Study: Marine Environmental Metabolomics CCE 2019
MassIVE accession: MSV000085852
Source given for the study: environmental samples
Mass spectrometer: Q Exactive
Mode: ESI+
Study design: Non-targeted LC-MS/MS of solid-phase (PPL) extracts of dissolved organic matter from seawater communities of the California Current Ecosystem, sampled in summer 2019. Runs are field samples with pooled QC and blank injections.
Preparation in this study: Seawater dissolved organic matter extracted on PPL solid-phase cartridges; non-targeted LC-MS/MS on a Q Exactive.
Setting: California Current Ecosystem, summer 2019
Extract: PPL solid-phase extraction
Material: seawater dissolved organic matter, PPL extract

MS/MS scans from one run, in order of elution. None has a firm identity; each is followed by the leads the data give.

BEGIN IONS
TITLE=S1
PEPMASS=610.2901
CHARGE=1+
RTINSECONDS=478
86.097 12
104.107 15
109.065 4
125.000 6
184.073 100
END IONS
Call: Fragments with one fitting formula: 104.107 C5H14NO+, 86.097 C5H12N+.

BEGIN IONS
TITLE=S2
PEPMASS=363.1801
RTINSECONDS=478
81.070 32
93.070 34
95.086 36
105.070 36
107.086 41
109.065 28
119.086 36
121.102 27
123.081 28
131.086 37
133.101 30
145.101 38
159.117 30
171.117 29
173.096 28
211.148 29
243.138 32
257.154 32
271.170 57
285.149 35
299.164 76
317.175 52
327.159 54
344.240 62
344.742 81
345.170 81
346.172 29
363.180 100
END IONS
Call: C20H27O6+; most likely C20H26O6 as [M+H]+. No structure assigned. Confidence 0.95.
Peaks:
  81.070 C6H9+
  93.070 C7H9+
  95.086 C7H11+
  105.070 C8H9+
  107.086 C8H11+
  109.065 C7H9O+
  119.086 C9H11+
  121.102 C9H13+
  123.081 C8H11O+
  131.086 C10H11+
  159.117 C12H15+
  171.117 C13H15+
  173.096 C12H13O+
  211.148 C16H19+
  243.138 C16H19O2+
  257.154 C17H21O2+
  271.170 C18H23O2+ (C2H4O4 lost)
  285.149 C18H21O3+ (C2H6O3 lost)
  299.164 C19H23O3+ (CH2O2 + H2O lost)
  317.175 C19H25O4+ (CH2O2 lost)
  327.159 C20H23O4+ (2 H2O lost)
  345.170 C20H25O5+ (H2O lost)
  363.180 precursor

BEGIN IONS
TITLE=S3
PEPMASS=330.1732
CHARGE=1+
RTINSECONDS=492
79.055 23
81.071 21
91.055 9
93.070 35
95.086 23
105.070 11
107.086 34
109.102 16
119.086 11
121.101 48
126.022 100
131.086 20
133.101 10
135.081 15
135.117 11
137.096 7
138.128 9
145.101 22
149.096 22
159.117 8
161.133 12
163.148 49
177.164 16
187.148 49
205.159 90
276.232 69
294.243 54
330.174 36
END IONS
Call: Tentatively the lipid FA 14:3 amide of taurine (C16H27NO4S, [M+H]+). Confidence 0.70.
Peaks:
  79.055 C6H7+
  81.071 C6H9+
  91.055 C7H7+
  93.070 C7H9+
  95.086 C7H11+
  105.070 C8H9+
  107.086 C8H11+
  109.102 C8H13+
  119.086 C9H11+
  121.101 C9H13+
  126.022 C2H8NO3S+
  131.086 C10H11+
  135.081 C9H11O+
  135.117 C10H15+
  137.096 C9H13O+
  138.128 C9H16N+
  149.096 C10H13O+
  159.117 C12H15+
  161.133 C12H17+
  163.148 C12H19+
  177.164 C13H21+
  187.148 C14H19+
  205.159 C14H21O+
  330.174 precursor

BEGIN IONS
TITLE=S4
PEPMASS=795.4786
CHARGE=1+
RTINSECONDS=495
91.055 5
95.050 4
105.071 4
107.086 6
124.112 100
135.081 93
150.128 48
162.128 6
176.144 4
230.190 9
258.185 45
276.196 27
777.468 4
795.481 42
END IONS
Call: Fragments with one fitting formula: 162.128 C11H16N+, 150.128 C10H16N+, 135.081 C9H11O+, 124.112 C8H14N+, 107.086 C8H11+.

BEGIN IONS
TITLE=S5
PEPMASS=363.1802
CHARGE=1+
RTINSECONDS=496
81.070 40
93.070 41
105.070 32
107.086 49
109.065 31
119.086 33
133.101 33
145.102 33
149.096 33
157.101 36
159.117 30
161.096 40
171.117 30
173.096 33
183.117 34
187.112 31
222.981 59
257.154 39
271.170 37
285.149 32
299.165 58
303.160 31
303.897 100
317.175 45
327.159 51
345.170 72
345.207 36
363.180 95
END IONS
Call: C20H27O6+; most likely C20H26O6 as [M+H]+. No structure assigned. Confidence 0.96.
Peaks:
  81.070 C6H9+
  93.070 C7H9+
  105.070 C8H9+
  107.086 C8H11+
  109.065 C7H9O+
  119.086 C9H11+
  149.096 C10H13O+
  157.101 C12H13+
  159.117 C12H15+
  161.096 C11H13O+
  171.117 C13H15+
  173.096 C12H13O+
  183.117 C14H15+
  187.112 C13H15O+
  257.154 C17H21O2+
  271.170 C18H23O2+ (C2H4O4 lost)
  285.149 C18H21O3+ (C2H6O3 lost)
  299.165 C19H23O3+ (CH2O2 + H2O lost)
  303.160 C18H23O4+ (C2H4O2 lost)
  317.175 C19H25O4+ (CH2O2 lost)
  327.159 C20H23O4+ (2 H2O lost)
  345.170 C20H25O5+ (H2O lost)
  363.180 precursor

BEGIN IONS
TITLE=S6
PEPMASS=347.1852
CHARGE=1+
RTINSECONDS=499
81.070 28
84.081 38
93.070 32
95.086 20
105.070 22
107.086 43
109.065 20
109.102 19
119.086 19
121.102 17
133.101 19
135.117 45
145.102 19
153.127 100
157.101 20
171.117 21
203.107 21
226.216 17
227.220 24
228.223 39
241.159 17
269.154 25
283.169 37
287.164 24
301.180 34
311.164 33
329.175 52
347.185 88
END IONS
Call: Mass differences fit H2O to 329.175, 2 H2O to 311.164, CH2O2 to 301.180, CH2O2 + H2O to 283.169. Fragments with one fitting formula: 171.117 C13H15+, 157.101 C12H13+, 153.127 C10H17O+, 135.117 C10H15+, 121.102 C9H13+, 119.086 C9H11+, 109.102 C8H13+, 109.065 C7H9O+, 107.086 C8H11+, 105.070 C8H9+, 95.086 C7H11+, 93.070 C7H9+, 84.081 C5H10N+, 81.070 C6H9+.

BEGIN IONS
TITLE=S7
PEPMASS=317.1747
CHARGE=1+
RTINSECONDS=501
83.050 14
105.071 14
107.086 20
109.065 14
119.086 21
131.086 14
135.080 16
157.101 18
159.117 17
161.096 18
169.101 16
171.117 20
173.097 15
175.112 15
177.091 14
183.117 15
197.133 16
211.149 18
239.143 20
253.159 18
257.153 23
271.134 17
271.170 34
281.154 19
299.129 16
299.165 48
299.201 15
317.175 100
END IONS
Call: C19H25O4+; most likely C19H24O4 as [M+H]+. No structure assigned. Confidence 0.74.
Peaks:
  83.050 C5H7O+
  105.071 C8H9+
  107.086 C8H11+
  109.065 C7H9O+
  119.086 C9H11+
  131.086 C10H11+
  135.080 C9H11O+
  157.101 C12H13+
  159.117 C12H15+
  161.096 C11H13O+
  169.101 C13H13+
  171.117 C13H15+
  173.097 C12H13O+
  175.112 C12H15O+
  177.091 C11H13O2+
  183.117 C14H15+
  197.133 C15H17+
  211.149 C16H19+
  239.143 C17H19O+ (C2H6O3 lost)
  253.159 C18H21O+ (CH2O2 + H2O lost)
  257.153 C17H21O2+ (C2H4O2 lost)
  271.134 C17H19O3+ (C2H6O lost)
  271.170 C18H23O2+ (CH2O2 lost)
  281.154 C19H21O2+ (2 H2O lost)
  299.165 C19H23O3+ (H2O lost)
  317.175 precursor

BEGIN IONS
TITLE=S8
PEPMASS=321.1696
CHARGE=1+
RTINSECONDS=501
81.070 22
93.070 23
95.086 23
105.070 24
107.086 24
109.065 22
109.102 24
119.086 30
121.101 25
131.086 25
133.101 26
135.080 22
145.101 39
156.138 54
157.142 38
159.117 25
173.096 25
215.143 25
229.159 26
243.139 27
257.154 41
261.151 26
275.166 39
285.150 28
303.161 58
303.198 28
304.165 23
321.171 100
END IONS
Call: C18H25O5+; most likely C18H24O5 as [M+H]+. No structure assigned. Confidence 0.93.
Peaks:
  81.070 C6H9+
  93.070 C7H9+
  95.086 C7H11+
  105.070 C8H9+
  107.086 C8H11+
  109.065 C7H9O+
  109.102 C8H13+
  119.086 C9H11+
  121.101 C9H13+
  131.086 C10H11+
  135.080 C9H11O+
  159.117 C12H15+
  173.096 C12H13O+
  215.143 C15H19O+
  229.159 C16H21O+ (C2H4O4 lost)
  243.139 C16H19O2+ (C2H6O3 lost)
  257.154 C17H21O2+ (CH2O2 + H2O lost)
  321.171 precursor

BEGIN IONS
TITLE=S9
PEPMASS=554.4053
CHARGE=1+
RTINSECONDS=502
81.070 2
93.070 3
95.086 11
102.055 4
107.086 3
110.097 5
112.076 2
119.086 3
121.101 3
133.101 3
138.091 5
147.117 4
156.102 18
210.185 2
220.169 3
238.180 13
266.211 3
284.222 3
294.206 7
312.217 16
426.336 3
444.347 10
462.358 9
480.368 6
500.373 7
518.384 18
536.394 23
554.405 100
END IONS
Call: C31H56NO7+; most likely C31H55NO7 as [M+H]+. No structure assigned. Confidence 0.89.
Peaks:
  81.070 C6H9+
  93.070 C7H9+
  95.086 C7H11+
  102.055 C4H8NO2+
  107.086 C8H11+
  110.097 C7H12N+
  112.076 C6H10NO+
  119.086 C9H11+
  121.101 C9H13+
  138.091 C8H12NO+
  147.117 C11H15+
  156.102 C8H14NO2+
  210.185 C13H24NO+
  220.169 C14H22NO+
  238.180 C14H24NO2+
  284.222 C16H30NO3+
  294.206 C17H28NO3+
  444.347 C28H46NO3+
  462.358 C28H48NO4+ (C3H8O3 lost)
  536.394 C31H54NO6+ (H2O lost)
  554.405 precursor

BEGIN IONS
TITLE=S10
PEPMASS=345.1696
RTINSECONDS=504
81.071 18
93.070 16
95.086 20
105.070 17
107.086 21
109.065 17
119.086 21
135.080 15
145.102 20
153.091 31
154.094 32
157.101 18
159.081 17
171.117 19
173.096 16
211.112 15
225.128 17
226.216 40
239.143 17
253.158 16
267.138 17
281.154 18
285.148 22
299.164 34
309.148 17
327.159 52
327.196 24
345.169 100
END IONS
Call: Composition C20H25O5+; not identified further. Confidence 1.00.
Peaks:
  81.071 C6H9+
  93.070 C7H9+
  95.086 C7H11+
  105.070 C8H9+
  107.086 C8H11+
  109.065 C7H9O+
  119.086 C9H11+
  135.080 C9H11O+
  153.091 C9H13O2+
  157.101 C12H13+
  159.081 C11H11O+
  171.117 C13H15+
  173.096 C12H13O+
  211.112 C15H15O+
  225.128 C16H17O+
  239.143 C17H19O+
  267.138 C18H19O2+ (C2H6O3 lost)
  281.154 C19H21O2+ (CH2O2 + H2O lost)
  285.148 C18H21O3+ (C2H4O2 lost)
  299.164 C19H23O3+ (CH2O2 lost)
  309.148 C20H21O3+ (2 H2O lost)
  345.169 precursor

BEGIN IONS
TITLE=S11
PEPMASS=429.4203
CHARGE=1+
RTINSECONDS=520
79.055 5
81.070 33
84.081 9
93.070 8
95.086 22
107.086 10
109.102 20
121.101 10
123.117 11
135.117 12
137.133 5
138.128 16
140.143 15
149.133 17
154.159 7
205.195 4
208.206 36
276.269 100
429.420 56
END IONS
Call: Tentatively CC(C)=CCNCCCCN(CC=C(C)C)CC1C(C)=CCC2C(C)(C)CCCC12C or a related isomer (C29H52N2, [M+H]+). Confidence 0.51.
Peaks:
  79.055 C6H7+
  81.070 C6H9+
  84.081 C5H10N+
  93.070 C7H9+
  95.086 C7H11+
  107.086 C8H11+
  109.102 C8H13+
  121.101 C9H13+
  123.117 C9H15+
  135.117 C10H15+
  137.133 C10H17+
  138.128 C9H16N+
  140.143 C9H18N+
  149.133 C11H17+
  154.159 C10H20N+
  205.195 C15H25+
  208.206 C14H26N+
  276.269 C19H34N+
  429.420 precursor
Chance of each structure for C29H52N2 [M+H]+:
  CC(C)=CCNCCCCN(CC=C(C)C)CC1C(C)=CCC2C(C)(C)CCCC12C 0.19
  CC(C)=CCCC(C)=CCCC(C)=CCNCCCCNCC=C(C)CCC=C(C)C (in silico) 0.10
  other 0.71

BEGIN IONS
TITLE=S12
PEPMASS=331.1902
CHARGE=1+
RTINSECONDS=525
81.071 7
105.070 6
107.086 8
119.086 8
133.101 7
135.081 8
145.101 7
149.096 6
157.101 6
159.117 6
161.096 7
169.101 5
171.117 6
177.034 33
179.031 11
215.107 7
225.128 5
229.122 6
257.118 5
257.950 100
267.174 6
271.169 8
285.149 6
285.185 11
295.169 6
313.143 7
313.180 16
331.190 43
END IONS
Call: Composition C20H27O4+; not identified further.

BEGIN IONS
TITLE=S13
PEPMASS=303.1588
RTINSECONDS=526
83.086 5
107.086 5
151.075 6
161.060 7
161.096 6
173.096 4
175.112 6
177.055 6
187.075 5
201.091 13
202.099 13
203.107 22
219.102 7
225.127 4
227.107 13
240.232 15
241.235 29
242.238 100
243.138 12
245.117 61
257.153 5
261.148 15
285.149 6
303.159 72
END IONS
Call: Composition C18H23O4+; not identified further. Confidence 0.99.
Peaks:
  83.086 C6H11+
  107.086 C8H11+
  151.075 C9H11O2+
  161.060 C10H9O2+
  161.096 C11H13O+
  173.096 C12H13O+
  175.112 C12H15O+
  177.055 C10H9O3+
  187.075 C12H11O2+
  201.091 C13H13O2+
  202.099 C13H14O2+•
  203.107 C13H15O2+
  219.102 C13H15O3+ (C5H8O lost)
  225.127 C16H17O+ (C2H6O3 lost)
  227.107 C15H15O2+ (C3H8O2 lost)
  243.138 C16H19O2+ (C2H4O2 lost)
  245.117 C15H17O3+ (C3H6O lost)
  257.153 C17H21O2+ (CH2O2 lost)
  261.148 C16H21O3+ (C2H2O lost)
  285.149 C18H21O3+ (H2O lost)
  303.159 precursor

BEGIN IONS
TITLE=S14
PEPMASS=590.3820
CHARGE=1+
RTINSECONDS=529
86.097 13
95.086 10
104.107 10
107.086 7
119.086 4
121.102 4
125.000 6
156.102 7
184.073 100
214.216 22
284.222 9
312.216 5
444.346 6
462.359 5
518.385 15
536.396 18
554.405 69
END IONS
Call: Tentative composition C30H57NO8P+.
Peaks:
  86.097 C5H12N+
  95.086 C7H11+
  104.107 C5H14NO+
  107.086 C8H11+
  119.086 C9H11+
  121.102 C9H13+
  125.000 C2H6O4P+
  156.102 C8H14NO2+
  184.073 C5H15NO4P+
  214.216 C13H28NO+
  284.222 C16H30NO3+
  462.359 C28H48NO4+

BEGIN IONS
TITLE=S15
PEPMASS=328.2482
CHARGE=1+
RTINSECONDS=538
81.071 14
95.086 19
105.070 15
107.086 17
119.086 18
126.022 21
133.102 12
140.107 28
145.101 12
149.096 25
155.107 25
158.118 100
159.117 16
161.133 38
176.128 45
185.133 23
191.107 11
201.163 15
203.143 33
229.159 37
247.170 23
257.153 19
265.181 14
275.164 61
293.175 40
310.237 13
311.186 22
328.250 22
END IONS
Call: [M+H]+ of C18H33NO4; probably CC(C)CC1NC(=O)CCCCCCCC(C)OC(=O)CC1O or a near isomer. Confidence 0.70.
Peaks:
  81.071 C6H9+
  95.086 C7H11+
  105.070 C8H9+
  107.086 C8H11+
  119.086 C9H11+
  140.107 C8H14NO+
  149.096 C10H13O+
  155.107 C9H15O2+
  158.118 C8H16NO2+
  159.117 C12H15+
  161.133 C12H17+
  176.128 C8H18NO3+
  201.163 C15H21+
  229.159 C16H21O+ (C2H13NO3 lost)
  247.170 C16H23O2+ (C2H11NO2 lost)
  265.181 C16H25O3+ (C2H9NO lost)
  328.250 precursor

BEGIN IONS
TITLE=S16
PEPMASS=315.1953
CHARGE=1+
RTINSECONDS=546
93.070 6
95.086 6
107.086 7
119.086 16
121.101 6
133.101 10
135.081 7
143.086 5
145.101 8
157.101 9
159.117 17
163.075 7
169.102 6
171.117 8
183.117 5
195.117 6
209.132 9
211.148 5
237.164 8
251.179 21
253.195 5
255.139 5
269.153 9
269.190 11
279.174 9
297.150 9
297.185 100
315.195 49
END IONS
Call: Composition C20H27O3+; not identified further.

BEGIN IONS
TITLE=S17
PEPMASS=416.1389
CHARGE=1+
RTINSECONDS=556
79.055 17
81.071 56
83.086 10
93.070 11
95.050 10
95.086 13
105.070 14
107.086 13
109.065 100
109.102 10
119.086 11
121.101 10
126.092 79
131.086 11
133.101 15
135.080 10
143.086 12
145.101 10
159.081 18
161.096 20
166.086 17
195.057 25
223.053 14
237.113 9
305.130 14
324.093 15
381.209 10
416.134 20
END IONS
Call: Tentative composition C20H28Cl2NO4+. Confidence 0.62.
Peaks:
  79.055 C6H7+
  81.071 C6H9+
  83.086 C6H11+
  93.070 C7H9+
  95.050 C6H7O+
  95.086 C7H11+
  105.070 C8H9+
  107.086 C8H11+
  109.065 C7H9O+
  109.102 C8H13+
  119.086 C9H11+
  121.101 C9H13+
  126.092 C7H12NO+
  131.086 C10H11+
  135.080 C9H11O+
  143.086 C11H11+
  159.081 C11H11O+
  161.096 C11H13O+
  166.086 C9H12NO2+
  195.057 C11H12ClO+
  223.053 C12H12ClO2+
  237.113 C13H17O4+
  324.093 C17H20Cl2NO+ (C3H8O3 lost)

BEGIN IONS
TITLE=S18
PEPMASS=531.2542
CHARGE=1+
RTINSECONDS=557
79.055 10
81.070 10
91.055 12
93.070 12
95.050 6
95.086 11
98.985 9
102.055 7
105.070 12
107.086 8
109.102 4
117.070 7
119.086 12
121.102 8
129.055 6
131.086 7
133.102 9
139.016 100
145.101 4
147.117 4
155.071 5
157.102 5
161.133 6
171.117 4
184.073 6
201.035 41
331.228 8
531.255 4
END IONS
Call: Fragments with one fitting formula: 161.133 C12H17+, 131.086 C10H11+, 129.055 C6H9O3+, 121.102 C9H13+, 119.086 C9H11+, 117.070 C9H9+, 107.086 C8H11+, 105.070 C8H9+, 102.055 C4H8NO2+, 95.086 C7H11+, 95.050 C6H7O+, 93.070 C7H9+, 91.055 C7H7+, 81.070 C6H9+, 79.055 C6H7+.

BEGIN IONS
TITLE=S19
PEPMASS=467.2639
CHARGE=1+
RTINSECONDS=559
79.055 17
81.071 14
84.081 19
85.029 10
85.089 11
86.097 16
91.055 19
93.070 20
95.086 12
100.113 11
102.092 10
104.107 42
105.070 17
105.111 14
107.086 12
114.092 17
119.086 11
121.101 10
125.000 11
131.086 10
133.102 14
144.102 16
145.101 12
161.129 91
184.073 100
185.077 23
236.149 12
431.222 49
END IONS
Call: Fragments with one fitting formula: 161.129 C7H17N2O2+, 144.102 C7H14NO2+, 131.086 C10H11+, 121.101 C9H13+, 119.086 C9H11+, 114.092 C6H12NO+, 107.086 C8H11+, 105.070 C8H9+, 104.107 C5H14NO+, 102.092 C5H12NO+, 100.113 C6H14N+, 95.086 C7H11+, 93.070 C7H9+, 91.055 C7H7+, 86.097 C5H12N+, 85.029 C4H5O2+, 84.081 C5H10N+, 79.055 C6H7+.
